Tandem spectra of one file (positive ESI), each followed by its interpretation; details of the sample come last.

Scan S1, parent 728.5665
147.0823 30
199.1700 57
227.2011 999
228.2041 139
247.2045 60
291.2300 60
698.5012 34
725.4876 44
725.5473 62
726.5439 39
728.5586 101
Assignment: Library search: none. Candidate ion formulas, none certain: C41H78NO9+, score 0.40. Eluted at 12.1 min.

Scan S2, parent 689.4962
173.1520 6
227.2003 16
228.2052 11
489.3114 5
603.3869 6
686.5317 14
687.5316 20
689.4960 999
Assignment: Ion formula probably C39H70NaO8+. This ion alone may not settle the call. Eluted at 12.1 min.

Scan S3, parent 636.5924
141.1649 26
197.2233 49
227.2000 74 C14H27O2+
255.2670 27
281.2481 135 C18H33O2+
282.2545 38
283.2639 999 C18H35O2+
284.2666 161
285.2706 25
309.2797 859 C20H37O2+
310.2828 211
311.2957 170 C20H39O2+
312.2974 38
313.3109 44 C20H41O2+
633.4312 39
633.9393 33
634.4513 20
636.5925 343 precursor
Assignment: Likely formula C40H78NO4 ([M]+, ion C40H78NO4+). Class: Fatty Acyls. (p = 0.86). Eluted at 12.1 min.
Ranked candidates for C40H78NO4 [M]+: CCCCCCCCC=CCCCCCCCC(=O)OCC[N+](C)(C)CCOC(=O)CCCCCCCCCCCCCCC (in silico) (21%) | none of these (79%)

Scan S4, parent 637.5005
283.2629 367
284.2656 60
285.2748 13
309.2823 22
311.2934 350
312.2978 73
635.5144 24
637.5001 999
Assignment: Likely inorganic or metal-containing ion. A better scan would help confirm this. (p = 0.73). Eluted at 12.7 min.

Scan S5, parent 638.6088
227.2011 48 C14H27O2+
283.2647 992 C18H35O2+
284.2666 199
311.2958 999 C20H39O2+
312.2989 253
356.3561 36
638.6074 449 precursor
Assignment: Ion formula probably C40H80NO4+. (p = 0.85). Eluted at 12.4 min.

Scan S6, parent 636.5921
199.1705 50 C12H23O2+
227.2015 999 C14H27O2+
269.2480 99 C17H33O2+
270.2488 47
281.2475 94 C18H33O2+
282.2528 37
283.2637 693 C18H35O2+
284.2638 200
285.2710 45
291.2274 44
309.2787 690 C20H37O2+
310.2816 158
311.2935 246 C20H39O2+
312.2979 71
633.4362 390
633.7524 38
633.9375 429
634.4359 241
634.9412 50
636.5932 352 precursor
Assignment: Likely formula C40H78NO4 ([M]+, ion C40H78NO4+). Class: Fatty Acyls. A better scan would help confirm this. (p = 0.81). Eluted at 12.2 min.
Ranked candidates for C40H78NO4 [M]+: CCCCCCCCC=CCCCCCCCC(=O)OCC[N+](C)(C)CCOC(=O)CCCCCCCCCCCCCCC (in silico) (17%) | none of these (83%)

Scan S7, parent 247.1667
107.0608 80 C6H7N2+
124.0874 999 C6H10N3+
125.0894 97
148.0868 293 C8H10N3+ loss of C4H9N3
149.0901 39
165.1145 112 C8H13N4+ loss of C4H6N2
189.1142 41 C10H13N4+ loss of C2H6N2
Assignment: Ion formula probably C12H19N6+. (p = 0.74). Eluted at 14.2 min.

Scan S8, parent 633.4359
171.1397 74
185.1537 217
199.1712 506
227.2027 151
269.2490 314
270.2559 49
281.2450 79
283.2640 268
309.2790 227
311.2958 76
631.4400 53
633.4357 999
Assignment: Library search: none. Candidate ion formulas, none certain: C37H61O8+, score 0.17. Low-mass fragments fit 171.1397 C10H19O2+. Eluted at 12.2 min.

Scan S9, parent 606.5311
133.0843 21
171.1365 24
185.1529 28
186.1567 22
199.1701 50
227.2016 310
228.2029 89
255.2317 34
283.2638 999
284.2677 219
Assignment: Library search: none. Candidate ion formulas, none certain: C34H72NO7+, score 0.54; C41H68NO2+, score 0.11. If C34H72NO7+: main product ions: 283.2638 C18H35O2+, 227.2016 C14H27O2+, 199.1701 C12H23O2+. Eluted at 12.6 min.

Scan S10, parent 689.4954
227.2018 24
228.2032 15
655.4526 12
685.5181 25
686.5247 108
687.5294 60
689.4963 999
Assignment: Ion formula probably C39H70NaO8+. This ion alone may not settle the call. Eluted at 12.2 min.

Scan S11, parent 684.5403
133.0858 23
227.2012 999 C14H27O2+
228.2034 149
229.2052 27
247.2066 36
291.2328 54 C19H31O2+
681.5172 33
681.5540 51
682.5624 27
684.5382 40 precursor
Assignment: Tentatively CCCCCCCCCCCC(=O)OCCOCCOCCOCCOCCOCCOc1ccc(CCCCCCCCC)cc1 or a related isomer (C39H70O8, [M+NH4]+). Class: Benzene and substituted derivatives. (p = 0.59). Eluted at 12.1 min.
Ranked candidates for C39H70O8 [M+NH4]+: CCCCCCCCCCCC(=O)OCCOCCOCCOCCOCCOCCOc1ccc(CCCCCCCCC)cc1 (59%) | none of these (41%)

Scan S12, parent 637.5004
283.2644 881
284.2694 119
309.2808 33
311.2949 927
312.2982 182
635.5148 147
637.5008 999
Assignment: Likely inorganic or metal-containing ion. A better scan would help confirm this. (p = 0.73). Eluted at 12.7 min.

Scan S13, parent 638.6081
227.1966 73
283.2636 999 C18H35O2+
284.2668 239
309.2789 71 C20H37O2+
311.2941 888 C20H39O2+
312.2981 265
638.6060 402 precursor
Assignment: Ion formula probably C40H80NO4+. (p = 0.85). Eluted at 12.4 min.

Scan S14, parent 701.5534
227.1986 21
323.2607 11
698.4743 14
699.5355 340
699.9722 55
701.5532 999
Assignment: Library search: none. Candidate ion formulas, none certain: C40H77O9+, score 0.12. Eluted at 12.3 min.

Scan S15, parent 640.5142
227.2012 999 C14H27O2+
228.2042 134
283.2633 39
284.2679 29
309.2791 22
310.2816 23
637.5908 32
Assignment: Tentatively CCCCCCCCCCCC(=O)OCCOCCOCCOCCOCCOc1ccc(CCCCCCCCC)cc1 or a related isomer (C37H66O7, [M+NH4]+). (p = 0.60). Eluted at 12.2 min.
Ranked candidates for C37H66O7 [M+NH4]+: CCCCCCCCCCCC(=O)OCCOCCOCCOCCOCCOc1ccc(CCCCCCCCC)cc1 (60%) | none of these (40%)

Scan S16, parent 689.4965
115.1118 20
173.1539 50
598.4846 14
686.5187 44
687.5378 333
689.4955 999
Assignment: Ion formula probably C39H70NaO8+. This ion alone may not settle the call. Eluted at 12.1 min.

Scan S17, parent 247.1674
107.0605 116 C6H7N2+
124.0875 999 C6H10N3+
125.0892 96
148.0872 367 C8H10N3+ loss of C4H9N3
165.1146 104 C8H13N4+ loss of C4H6N2
189.1141 49 C10H13N4+ loss of C2H6N2
Assignment: Ion formula probably C12H19N6+. (p = 0.74). Eluted at 14.2 min.

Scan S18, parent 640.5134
227.2008 999 C14H27O2+
228.2038 169
247.2065 30
283.2637 85 C18H35O2+
284.2679 80
309.2787 43 C20H37O2+
310.2827 48
311.2924 78 C20H39O2+
312.2983 28
637.4931 25
637.5949 65
638.5219 22
638.6040 52
640.5081 25 precursor
Assignment: Tentatively CCCCCCCCCCCC(=O)OCCOCCOCCOCCOCCOc1ccc(CCCCCCCCC)cc1 or a related isomer (C37H66O7, [M+NH4]+). (p = 0.60). Eluted at 12.2 min.
Ranked candidates for C37H66O7 [M+NH4]+: CCCCCCCCCCCC(=O)OCCOCCOCCOCCOCCOc1ccc(CCCCCCCCC)cc1 (60%) | none of these (40%)

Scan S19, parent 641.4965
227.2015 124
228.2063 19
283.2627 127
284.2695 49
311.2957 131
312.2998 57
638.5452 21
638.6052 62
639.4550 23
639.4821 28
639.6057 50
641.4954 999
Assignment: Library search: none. Candidate ion formulas, none certain: C37H69O8+, score 0.22. Eluted at 12.3 min.

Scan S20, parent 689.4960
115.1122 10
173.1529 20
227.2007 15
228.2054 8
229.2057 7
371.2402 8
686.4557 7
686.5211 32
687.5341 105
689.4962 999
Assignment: Ion formula probably C39H70NaO8+. This ion alone may not settle the call. Eluted at 12.1 min.

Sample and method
Study organism: Homo sapiens
Mass spectrometer: maXis
This injection: material: child mattress dust; health: no asthma
Project: Mattress Dust
